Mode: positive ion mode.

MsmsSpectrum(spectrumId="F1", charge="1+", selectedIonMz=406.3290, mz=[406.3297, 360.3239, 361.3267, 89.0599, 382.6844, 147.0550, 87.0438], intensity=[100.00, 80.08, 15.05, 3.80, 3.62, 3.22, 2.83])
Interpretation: C23H45NNaO3+; most likely C23H45NO3 as [M+Na]+. No structure assigned. This ion alone may not settle the call. Confidence 0.74. RT = 2.8 min.
Peak assignments: m/z 360.3239 C22H43NNaO+ loss of CH2O2; m/z 406.3297 C23H45NNaO3+ precursor

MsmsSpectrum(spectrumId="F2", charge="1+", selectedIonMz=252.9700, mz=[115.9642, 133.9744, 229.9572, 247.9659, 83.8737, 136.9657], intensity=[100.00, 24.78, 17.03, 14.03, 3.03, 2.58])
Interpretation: Likely inorganic or metal-containing ion. Confidence 0.80. RT = 2.9 min

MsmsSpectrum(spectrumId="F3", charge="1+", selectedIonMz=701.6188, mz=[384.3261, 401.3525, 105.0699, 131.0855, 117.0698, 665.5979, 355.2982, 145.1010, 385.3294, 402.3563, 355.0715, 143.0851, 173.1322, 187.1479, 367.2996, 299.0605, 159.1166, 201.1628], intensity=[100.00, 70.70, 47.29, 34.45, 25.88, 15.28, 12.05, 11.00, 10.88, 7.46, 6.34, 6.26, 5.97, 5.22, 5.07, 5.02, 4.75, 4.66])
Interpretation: [M+H]+ of C44H80N2O4; a weak lead is CCCCCCC(O)CCCCCCCCCCC(=O)NCc1cccc(CNC(=O)CCCCCCCCCCC(O)CCCCCC)c1 or something close to it. Likely class: Fatty Acyls. Confidence 0.53. RT = 3.0 min.
Structure candidates for C44H80N2O4 [M+H]+, most likely first: CCCCCCC(O)CCCCCCCCCCC(=O)NCc1cccc(CNC(=O)CCCCCCCCCCC(O)CCCCCC)c1 53%; none of these 47%
Peak assignments: m/z 105.0699 C8H9+; m/z 117.0698 C9H9+; m/z 131.0855 C10H11+; m/z 143.0851 C11H11+; m/z 145.1010 C11H13+; m/z 159.1166 C12H15+; m/z 173.1322 C13H17+; m/z 187.1479 C14H19+; m/z 367.2996 C26H39O+; m/z 384.3261 C26H42NO+; m/z 401.3525 C26H45N2O+; m/z 665.5979 C44H77N2O2+ loss of 2 H2O

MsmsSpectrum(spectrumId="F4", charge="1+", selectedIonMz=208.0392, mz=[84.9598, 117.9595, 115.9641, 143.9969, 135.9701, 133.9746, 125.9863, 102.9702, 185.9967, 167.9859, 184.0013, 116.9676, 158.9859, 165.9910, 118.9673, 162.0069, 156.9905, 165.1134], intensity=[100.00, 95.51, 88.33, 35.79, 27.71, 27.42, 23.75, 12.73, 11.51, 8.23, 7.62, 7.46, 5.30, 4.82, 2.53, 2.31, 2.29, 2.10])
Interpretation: Likely inorganic or metal-containing ion. Confidence 0.80. RT = 3.0 min

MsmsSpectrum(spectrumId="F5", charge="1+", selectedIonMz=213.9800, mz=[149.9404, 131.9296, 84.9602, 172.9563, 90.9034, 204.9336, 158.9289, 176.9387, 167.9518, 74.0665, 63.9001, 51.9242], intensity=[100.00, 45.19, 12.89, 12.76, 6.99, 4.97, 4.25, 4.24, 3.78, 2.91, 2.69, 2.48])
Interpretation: Likely inorganic or metal-containing ion. Confidence 0.80. RT = 3.1 min

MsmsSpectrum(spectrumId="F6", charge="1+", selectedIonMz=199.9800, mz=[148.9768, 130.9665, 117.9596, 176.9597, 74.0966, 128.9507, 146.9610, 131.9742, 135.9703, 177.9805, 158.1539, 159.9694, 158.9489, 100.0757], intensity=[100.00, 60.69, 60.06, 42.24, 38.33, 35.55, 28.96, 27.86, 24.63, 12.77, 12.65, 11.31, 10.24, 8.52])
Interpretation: Likely inorganic or metal-containing ion. Confidence 0.65. RT = 3.1 min

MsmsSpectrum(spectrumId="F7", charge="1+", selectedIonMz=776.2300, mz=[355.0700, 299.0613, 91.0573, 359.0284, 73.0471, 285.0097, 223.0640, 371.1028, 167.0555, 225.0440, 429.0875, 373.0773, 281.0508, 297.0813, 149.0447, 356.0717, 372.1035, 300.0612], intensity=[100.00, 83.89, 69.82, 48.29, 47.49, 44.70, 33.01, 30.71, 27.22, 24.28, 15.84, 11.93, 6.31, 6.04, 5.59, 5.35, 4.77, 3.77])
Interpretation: Likely siloxane background ion. Confidence 0.95. RT = 3.1 min

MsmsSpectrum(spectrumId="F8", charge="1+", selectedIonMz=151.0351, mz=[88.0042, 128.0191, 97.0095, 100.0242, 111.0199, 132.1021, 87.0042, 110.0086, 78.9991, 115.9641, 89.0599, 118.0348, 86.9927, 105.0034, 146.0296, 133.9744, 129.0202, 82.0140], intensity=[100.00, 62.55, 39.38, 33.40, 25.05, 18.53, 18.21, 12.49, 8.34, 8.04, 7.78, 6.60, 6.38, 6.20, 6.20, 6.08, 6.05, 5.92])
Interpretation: Formula: undetermined. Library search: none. RT = 3.1 min

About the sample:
Mass spectrometer: Q Exactive
Study design: Mice received a single intraperitoneal dose of ampicillin, vancomycin or PBS control, and organs were sampled 1 or 6 days later. This dataset holds non-gut and urogenital organ samples, analysed by untargeted LC-MS/MS to see how antibiotics change the metabolome across the body.
Sample: run type: blank
Project: ABX 3D Mouse Plates 22-28
